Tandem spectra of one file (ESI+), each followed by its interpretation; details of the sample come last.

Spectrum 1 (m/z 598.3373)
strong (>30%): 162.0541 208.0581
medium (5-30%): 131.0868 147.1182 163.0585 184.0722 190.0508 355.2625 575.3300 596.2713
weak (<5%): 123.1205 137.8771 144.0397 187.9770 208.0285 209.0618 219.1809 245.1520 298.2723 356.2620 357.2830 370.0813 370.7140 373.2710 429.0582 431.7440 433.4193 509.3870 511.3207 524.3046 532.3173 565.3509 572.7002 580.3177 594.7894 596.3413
Ranked ion formulas (unconfirmed): C31H52NO8S+ 0.11. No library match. Retention 399 s.

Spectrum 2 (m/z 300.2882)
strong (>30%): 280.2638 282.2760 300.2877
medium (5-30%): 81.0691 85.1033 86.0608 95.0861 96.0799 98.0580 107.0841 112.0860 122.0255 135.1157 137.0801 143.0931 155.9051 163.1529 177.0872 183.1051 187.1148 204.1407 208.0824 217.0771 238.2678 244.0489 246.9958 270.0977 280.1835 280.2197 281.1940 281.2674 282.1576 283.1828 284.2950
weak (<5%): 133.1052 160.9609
Composition C18H38NO2+; not identified further. Retention 404 s.

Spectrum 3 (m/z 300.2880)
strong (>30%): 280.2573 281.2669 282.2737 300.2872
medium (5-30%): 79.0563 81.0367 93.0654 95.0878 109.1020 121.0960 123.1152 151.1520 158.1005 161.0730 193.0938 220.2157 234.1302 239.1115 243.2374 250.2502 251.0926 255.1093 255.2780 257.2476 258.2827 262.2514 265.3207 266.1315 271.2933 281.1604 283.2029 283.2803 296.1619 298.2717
Tentative composition C18H38NO2+. Retention 405 s.

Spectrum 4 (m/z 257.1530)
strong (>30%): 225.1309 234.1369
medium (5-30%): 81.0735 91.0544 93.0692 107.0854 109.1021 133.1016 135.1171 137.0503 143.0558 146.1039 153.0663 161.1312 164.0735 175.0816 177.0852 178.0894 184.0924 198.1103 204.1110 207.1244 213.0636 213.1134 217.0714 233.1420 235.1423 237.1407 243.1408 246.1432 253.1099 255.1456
Small ions: 135.1171 C10H15+, 109.1021 C8H13+. Formula: undetermined. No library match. Retention 406 s.

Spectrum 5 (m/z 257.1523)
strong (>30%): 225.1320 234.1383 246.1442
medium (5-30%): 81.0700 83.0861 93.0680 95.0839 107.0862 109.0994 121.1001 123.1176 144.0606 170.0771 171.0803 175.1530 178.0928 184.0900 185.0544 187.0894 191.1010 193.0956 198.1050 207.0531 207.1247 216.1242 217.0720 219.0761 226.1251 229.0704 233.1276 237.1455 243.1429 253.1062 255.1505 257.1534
Small ions: 123.1176 C9H15+, 107.0862 C8H11+, 83.0861 C6H11+, 81.0700 C6H9+. Formula: undetermined. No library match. Retention 410 s.

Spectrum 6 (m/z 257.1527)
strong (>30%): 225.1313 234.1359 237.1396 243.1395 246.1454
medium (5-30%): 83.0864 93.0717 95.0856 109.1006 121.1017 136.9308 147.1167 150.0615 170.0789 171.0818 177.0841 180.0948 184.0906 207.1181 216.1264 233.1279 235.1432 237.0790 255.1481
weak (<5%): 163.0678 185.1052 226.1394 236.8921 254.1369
Small ions: 121.1017 C9H13+, 95.0856 C7H11+, 83.0864 C6H11+. Formula: undetermined. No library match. Retention 411 s.

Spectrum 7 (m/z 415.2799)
strong (>30%): 357.2766 415.2799 [precursor]
medium (5-30%): 110.0695 119.0834 121.1000 135.1167 [C10H15+] 149.1310 161.1315 [C12H17+] 163.1465 167.1023 [C8H16NaO2+] 221.1522 275.1866 339.2646 355.2597 [C22H36NaO2+ loss of C2H4O2] 358.2810 373.2693 [C22H38NaO3+ loss of C2H2O] 375.2869 413.2631 413.3044
weak (<5%): 97.0299 135.0800 173.1298 201.1579 203.1763 215.1824 217.1920 237.1818 249.1892 251.1768 276.2064 321.2542 340.2656 356.2821 357.2085 399.3179 412.7674
[M+Na]+ of C24H40O4; probably Deoxycholic acid, CC(CCC(=O)O)C1CCC2C3CCC4CC(O)CCC4(C)C3CC(O)C12C or a near isomer. Likely class: Steroids and steroid derivatives. Retention 411 s.
Chance of each structure for C24H40O4 [M+Na]+: Deoxycholic acid, CC(CCC(=O)O)C1CCC2C3CCC4CC(O)CCC4(C)C3CC(O)C12C, p=0.36 | CC(CCC(=O)O)C1CCC2C3CCC4CC(O)CCC4(C)C3C(O)CC12C, p=0.12 | 11beta,12beta-Dihydroxy-5beta-cholan-24-oic Acid, CC(CCC(=O)O)C1CCC2C3CCC4CCCCC4(C)C3C(O)C(O)C12C, p=0.08 | 1beta,3alpha-Dihydroxy-5beta-cholan-24-oic Acid, CC(CCC(=O)O)C1CCC2C3CCC4CC(O)CC(O)C4(C)C3CCC12C, p=0.06 | CC(CCC(=O)O)C1CC(O)C2C3CCC4CC(O)CCC4(C)C3CCC12C, p=0.05 | not listed, p=0.33

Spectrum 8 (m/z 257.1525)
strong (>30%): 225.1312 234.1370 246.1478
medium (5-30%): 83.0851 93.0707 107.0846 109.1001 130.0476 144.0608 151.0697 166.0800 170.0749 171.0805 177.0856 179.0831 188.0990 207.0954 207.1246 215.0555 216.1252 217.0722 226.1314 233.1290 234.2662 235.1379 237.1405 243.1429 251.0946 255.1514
Small ions: 93.0707 C7H9+, 83.0851 C6H11+. Formula: undetermined. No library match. Retention 412 s.

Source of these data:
Species: Mus musculus
Instrument: maXis
Study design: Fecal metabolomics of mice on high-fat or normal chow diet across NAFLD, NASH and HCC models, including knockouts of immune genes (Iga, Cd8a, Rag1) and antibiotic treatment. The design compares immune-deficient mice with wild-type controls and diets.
This injection: antibiotics: none; material: feces; strain: C57Bl/6; treatment: normal chow diet; extract: ethanol-water (9:1); method: reverse phase C18, ESI positive, maXis Impact HD; time: 6 months
Study: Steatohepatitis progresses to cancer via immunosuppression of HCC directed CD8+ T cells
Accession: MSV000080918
